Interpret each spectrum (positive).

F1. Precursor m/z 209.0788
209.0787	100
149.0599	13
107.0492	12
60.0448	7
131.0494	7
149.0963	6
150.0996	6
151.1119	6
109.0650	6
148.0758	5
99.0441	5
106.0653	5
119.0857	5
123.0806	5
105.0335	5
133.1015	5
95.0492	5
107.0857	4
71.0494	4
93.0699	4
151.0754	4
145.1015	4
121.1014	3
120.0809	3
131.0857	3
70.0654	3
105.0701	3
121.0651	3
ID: Small ions: 123.0806 C8H11O+, 109.0650 C7H9O+, 107.0857 C8H11+, 106.0653 C7H8N+, 99.0441 C5H7O2+, 95.0492 C6H7O+, 93.0699 C7H9+, 71.0494 C4H7O+, 70.0654 C4H8N+, 60.0448 C2H6NO+. No confident formula. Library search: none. Elutes at 2.4 min.

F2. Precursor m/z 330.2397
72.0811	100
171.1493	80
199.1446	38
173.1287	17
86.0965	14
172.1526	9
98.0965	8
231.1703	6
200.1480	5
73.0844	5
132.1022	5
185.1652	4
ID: Likely formula C16H31N3O4 ([M+H]+, ion C16H32N3O4+). (p = 0.97). Elutes at 2.5 min.
Structure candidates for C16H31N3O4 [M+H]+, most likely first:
  29% Val-Val-Leu, CC(C)CC(NC(=O)C(NC(=O)C(N)C(C)C)C(C)C)C(=O)O
  18% Val-Val-Ile, CCC(C)C(NC(=O)C(NC(=O)C(N)C(C)C)C(C)C)C(=O)O
  53% none of these
Fragment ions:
  231.1703 = C11H23N2O3+ (C5H9NO lost)
  199.1446 = C10H19N2O2+
  185.1652 = C10H21N2O+
  173.1287 = C8H17N2O2+
  171.1493 = C9H19N2O+
  132.1022 = C6H14NO2+
  98.0965 = C6H12N+
  86.0965 = C5H12N+
  72.0811 = C4H10N+

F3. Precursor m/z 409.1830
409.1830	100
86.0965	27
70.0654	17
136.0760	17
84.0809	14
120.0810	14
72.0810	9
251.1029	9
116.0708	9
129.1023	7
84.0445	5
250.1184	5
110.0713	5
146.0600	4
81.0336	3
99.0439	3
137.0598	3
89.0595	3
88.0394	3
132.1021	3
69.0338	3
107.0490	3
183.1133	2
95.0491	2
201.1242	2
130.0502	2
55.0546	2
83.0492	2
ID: Small ions: 136.0760 C8H10NO+, 132.1021 C6H14NO2+, 130.0502 C5H8NO3+, 129.1023 C6H13N2O+, 120.0810 C8H10N+, 116.0708 C5H10NO2+, 110.0713 C5H8N3+, 107.0490 C7H7O+, 99.0439 C5H7O2+, 95.0491 C6H7O+, 89.0595 C4H9O2+, 88.0394 C3H6NO2+, 86.0965 C5H12N+, 84.0809 C5H10N+, 84.0445 C4H6NO+, 83.0492 C5H7O+, 81.0336 C5H5O+, 72.0810 C4H10N+, 70.0654 C4H8N+, 69.0338 C4H5O+, 55.0546 C4H7+. Tentative formulas, best first: C17H25N6O6+, score 0.36. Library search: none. Elutes at 2.4 min.

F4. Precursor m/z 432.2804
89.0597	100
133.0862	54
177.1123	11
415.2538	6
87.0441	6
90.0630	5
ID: [M+NH4]+ of C18H38O10, probably Nonaethylene glycol, OCCOCCOCCOCCOCCOCCOCCOCCOCCO. (p = 0.88). Elutes at 2.5 min.
Structure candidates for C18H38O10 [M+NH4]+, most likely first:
  88% Nonaethylene glycol, OCCOCCOCCOCCOCCOCCOCCOCCOCCO
  12% none of these
Fragment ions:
  415.2538 = C18H39O10+ (NH3 lost)
  177.1123 = C8H17O4+ (*CCOCCOCCOCCO)
  133.0862 = C6H13O3+ (*CCOCCOCCO)
  89.0597 = C4H9O2+ (*CCOCCO)
  87.0441 = C4H7O2+

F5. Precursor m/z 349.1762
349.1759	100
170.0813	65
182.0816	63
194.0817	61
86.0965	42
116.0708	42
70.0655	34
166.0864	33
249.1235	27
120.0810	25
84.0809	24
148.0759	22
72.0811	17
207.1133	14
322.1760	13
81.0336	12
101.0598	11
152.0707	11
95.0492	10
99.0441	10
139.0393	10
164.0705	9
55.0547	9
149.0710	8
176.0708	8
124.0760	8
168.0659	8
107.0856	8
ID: Best ion formula, uncertain: C18H25N2O5+. A better scan would help confirm this. (p = 0.75). Elutes at 2.5 min.
Fragment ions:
  349.1759 = C18H25N2O5+ (precursor)
  249.1235 = C13H17N2O3+
  207.1133 = C11H15N2O2+
  194.0817 = C10H12NO3+
  182.0816 = C9H12NO3+
  176.0708 = C10H10NO2+
  170.0813 = C8H12NO3+
  168.0659 = C8H10NO3+
  166.0864 = C9H12NO2+
  164.0705 = C9H10NO2+
  152.0707 = C8H10NO2+
  149.0710 = C8H9N2O+
  148.0759 = C9H10NO+
  139.0393 = C7H7O3+
  124.0760 = C7H10NO+
  120.0810 = C8H10N+
  116.0708 = C5H10NO2+
  107.0856 = C8H11+
  101.0598 = C5H9O2+
  99.0441 = C5H7O2+
  95.0492 = C6H7O+
  86.0965 = C5H12N+
  84.0809 = C5H10N+
  81.0336 = C5H5O+
  72.0811 = C4H10N+
  70.0655 = C4H8N+
  55.0547 = C4H7+

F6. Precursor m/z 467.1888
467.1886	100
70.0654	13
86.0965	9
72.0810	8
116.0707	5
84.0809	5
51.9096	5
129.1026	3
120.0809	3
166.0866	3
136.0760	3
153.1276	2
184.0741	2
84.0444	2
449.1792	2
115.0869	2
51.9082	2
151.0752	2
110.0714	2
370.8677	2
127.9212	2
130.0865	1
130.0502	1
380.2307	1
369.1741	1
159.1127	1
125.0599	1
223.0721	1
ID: Losses from the precursor: H2O to 449.1792. Small ions: 166.0866 C9H12NO2+, 159.1127 C7H15N2O2+, 153.1276 C10H17O+, 136.0760 C8H10NO+, 130.0865 C6H12NO2+, 130.0502 C5H8NO3+, 129.1026 C6H13N2O+, 125.0599 C7H9O2+, 120.0809 C8H10N+, 116.0707 C5H10NO2+, 115.0869 C5H11N2O+, 110.0714 C5H8N3+, 86.0965 C5H12N+, 84.0809 C5H10N+, 84.0444 C4H6NO+, 72.0810 C4H10N+, 70.0654 C4H8N+. Tentative formulas, best first: C19H27N6O8+, score 0.38. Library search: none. Elutes at 2.5 min.

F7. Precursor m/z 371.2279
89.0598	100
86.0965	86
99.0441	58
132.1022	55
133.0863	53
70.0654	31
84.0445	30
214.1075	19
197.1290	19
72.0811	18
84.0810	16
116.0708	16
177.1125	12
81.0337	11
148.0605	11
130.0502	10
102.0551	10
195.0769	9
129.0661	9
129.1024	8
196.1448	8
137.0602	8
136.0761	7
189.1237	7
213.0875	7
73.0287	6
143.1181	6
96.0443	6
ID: Small ions: 148.0605 C5H10NO4+, 143.1181 C7H15N2O+, 137.0602 C8H9O2+, 136.0761 C8H10NO+, 133.0863 C6H13O3+, 132.1022 C6H14NO2+, 130.0502 C5H8NO3+, 129.1024 C6H13N2O+, 129.0661 C5H9N2O2+, 116.0708 C5H10NO2+, 102.0551 C4H8NO2+, 99.0441 C5H7O2+, 96.0443 C5H6NO+, 89.0598 C4H9O2+, 86.0965 C5H12N+, 84.0810 C5H10N+, 84.0445 C4H6NO+, 81.0337 C5H5O+, 73.0287 C3H5O2+, 72.0811 C4H10N+, 70.0654 C4H8N+. Tentative formulas, best first: C17H31N4O5+, score 0.09. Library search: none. Elutes at 2.4 min.

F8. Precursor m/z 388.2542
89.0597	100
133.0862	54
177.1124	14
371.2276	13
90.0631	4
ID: [M+NH4]+ of C16H34O9, probably Octaethylene glycol, OCCOCCOCCOCCOCCOCCOCCOCCO. Likely class: Organooxygen compounds. (p = 0.89). Elutes at 2.4 min.
Structure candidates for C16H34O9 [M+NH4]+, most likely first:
  89% Octaethylene glycol, OCCOCCOCCOCCOCCOCCOCCOCCO
  11% none of these
Fragment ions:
  371.2276 = C16H35O9+ (NH3 lost)
  177.1124 = C8H17O4+ (*CCOCCOCCOCCO)
  133.0862 = C6H13O3+ (*CCOCCOCCO)
  89.0597 = C4H9O2+ (*CCOCCO)

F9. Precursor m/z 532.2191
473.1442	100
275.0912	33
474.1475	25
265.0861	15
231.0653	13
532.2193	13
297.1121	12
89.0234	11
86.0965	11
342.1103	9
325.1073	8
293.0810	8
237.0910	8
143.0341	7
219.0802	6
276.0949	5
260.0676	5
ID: Best ion formula, uncertain: C27H34NO10+. A better scan would help confirm this. (p = 0.58). Elutes at 2.5 min.
Fragment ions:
  532.2193 = C27H34NO10+ (precursor)
  473.1442 = C24H25O10+ (C3H9N lost)
  325.1073 = C19H17O5+
  297.1121 = C18H17O4+
  293.0810 = C18H13O4+
  275.0912 = C15H15O5+
  265.0861 = C17H13O3+
  237.0910 = C16H13O2+
  231.0653 = C13H11O4+
  219.0802 = C16H11O+
  143.0341 = C6H7O4+
  89.0234 = C3H5O3+
  86.0965 = C5H12N+

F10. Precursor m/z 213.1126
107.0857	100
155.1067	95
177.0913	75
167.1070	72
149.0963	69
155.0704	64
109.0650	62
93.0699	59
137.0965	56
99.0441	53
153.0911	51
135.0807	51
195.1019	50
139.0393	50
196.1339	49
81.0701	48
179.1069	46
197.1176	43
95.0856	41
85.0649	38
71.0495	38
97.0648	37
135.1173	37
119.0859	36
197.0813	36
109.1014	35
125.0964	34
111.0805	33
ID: Losses from the precursor: 2 H2O to 177.0913, CH2O2 to 167.1070, C2H4O2 to 153.0911, CH2O2 + H2O to 149.0963. Small ions: 155.1067 C9H15O2+, 155.0704 C8H11O3+, 149.0963 C10H13O+, 139.0393 C7H7O3+, 137.0965 C9H13O+, 135.1173 C10H15+, 135.0807 C9H11O+, 125.0964 C8H13O+, 119.0859 C9H11+, 111.0805 C7H11O+, 109.1014 C8H13+, 109.0650 C7H9O+, 107.0857 C8H11+, 99.0441 C5H7O2+, 97.0648 C6H9O+, 95.0856 C7H11+, 93.0699 C7H9+, 85.0649 C5H9O+, 81.0701 C6H9+, 71.0495 C4H7O+. No confident formula. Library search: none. Elutes at 2.5 min.

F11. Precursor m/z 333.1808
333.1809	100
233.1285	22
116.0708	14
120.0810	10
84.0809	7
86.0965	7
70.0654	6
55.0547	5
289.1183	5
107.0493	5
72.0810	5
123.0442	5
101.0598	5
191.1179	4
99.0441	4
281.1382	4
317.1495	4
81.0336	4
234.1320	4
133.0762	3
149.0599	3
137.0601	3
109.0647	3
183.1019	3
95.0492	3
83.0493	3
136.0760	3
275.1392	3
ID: Best ion formula, uncertain: C18H25N2O4+. (p = 0.59). Elutes at 2.4 min.
Fragment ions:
  333.1809 = C18H25N2O4+ (precursor)
  317.1495 = C17H21N2O4+ (CH4 lost)
  289.1183 = C15H17N2O4+ (C3H8 lost)
  275.1392 = C15H19N2O3+ (C3H6O lost)
  233.1285 = C13H17N2O2+
  191.1179 = C11H15N2O+
  183.1019 = C10H15O3+
  149.0599 = C9H9O2+
  137.0601 = C8H9O2+
  136.0760 = C8H10NO+
  133.0762 = C8H9N2+
  123.0442 = C7H7O2+
  120.0810 = C8H10N+
  116.0708 = C5H10NO2+
  109.0647 = C7H9O+
  107.0493 = C7H7O+
  101.0598 = C5H9O2+
  99.0441 = C5H7O2+
  95.0492 = C6H7O+
  86.0965 = C5H12N+
  84.0809 = C5H10N+
  83.0493 = C5H7O+
  81.0336 = C5H5O+
  72.0810 = C4H10N+
  70.0654 = C4H8N+
  55.0547 = C4H7+

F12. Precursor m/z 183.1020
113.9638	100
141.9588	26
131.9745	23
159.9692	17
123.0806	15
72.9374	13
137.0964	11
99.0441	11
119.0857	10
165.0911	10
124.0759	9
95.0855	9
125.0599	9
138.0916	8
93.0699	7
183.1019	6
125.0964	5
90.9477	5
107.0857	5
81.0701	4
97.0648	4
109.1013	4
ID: Reads as inorganic or metal-containing ion. (p = 0.80). Elutes at 2.4 min.

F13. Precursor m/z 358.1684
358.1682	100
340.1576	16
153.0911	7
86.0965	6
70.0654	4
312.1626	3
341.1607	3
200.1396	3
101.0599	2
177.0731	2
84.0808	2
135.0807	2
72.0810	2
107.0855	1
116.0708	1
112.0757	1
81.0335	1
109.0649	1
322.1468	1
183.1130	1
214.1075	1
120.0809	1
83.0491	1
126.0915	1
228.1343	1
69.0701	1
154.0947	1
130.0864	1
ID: Losses from the precursor: H2O to 340.1576, CH2O2 to 312.1626. Tentative formulas, best first: C17H28NO5S+, score 0.88. Assuming C17H28NO5S+: fragments: 340.1576 C17H26NO4S+, 322.1468 C17H24NO3S+, 312.1626 C16H26NO3S+, 214.1075 C10H16NO4+, 177.0731 C11H13S+, 153.0911 C9H13O2+, 135.0807 C9H11O+, 130.0864 C6H12NO2+, 126.0915 C7H12NO+, 120.0809 C8H10N+, 116.0708 C5H10NO2+, 112.0757 C6H10NO+, 109.0649 C7H9O+, 107.0855 C8H11+, 101.0599 C5H9O2+, 86.0965 C5H12N+, 84.0808 C5H10N+, 83.0491 C5H7O+, 81.0335 C5H5O+, 72.0810 C4H10N+, 70.0654 C4H8N+, 69.0701 C5H9+. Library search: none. Elutes at 2.5 min.

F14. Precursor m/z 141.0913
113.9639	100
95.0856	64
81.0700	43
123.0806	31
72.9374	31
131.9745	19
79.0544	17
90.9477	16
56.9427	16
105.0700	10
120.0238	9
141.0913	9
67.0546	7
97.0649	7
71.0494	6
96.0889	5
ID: Ion formula C8H13O2+; adduct and structure open. Some main peaks are unassigned, so the spectrum may be mixed. Elutes at 2.4 min.

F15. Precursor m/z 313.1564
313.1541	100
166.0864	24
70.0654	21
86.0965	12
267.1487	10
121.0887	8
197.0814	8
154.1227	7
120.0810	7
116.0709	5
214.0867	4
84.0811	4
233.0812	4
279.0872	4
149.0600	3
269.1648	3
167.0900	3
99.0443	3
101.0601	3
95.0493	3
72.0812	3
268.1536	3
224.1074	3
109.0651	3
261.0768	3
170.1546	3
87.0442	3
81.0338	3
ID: Small ions: 154.1227 C9H16NO+, 120.0810 C8H10N+, 116.0709 C5H10NO2+, 109.0651 C7H9O+, 101.0601 C5H9O2+, 99.0443 C5H7O2+, 95.0493 C6H7O+, 87.0442 C4H7O2+, 86.0965 C5H12N+, 84.0811 C5H10N+, 81.0338 C5H5O+, 72.0812 C4H10N+, 70.0654 C4H8N+. No confident formula. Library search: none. Elutes at 2.5 min.

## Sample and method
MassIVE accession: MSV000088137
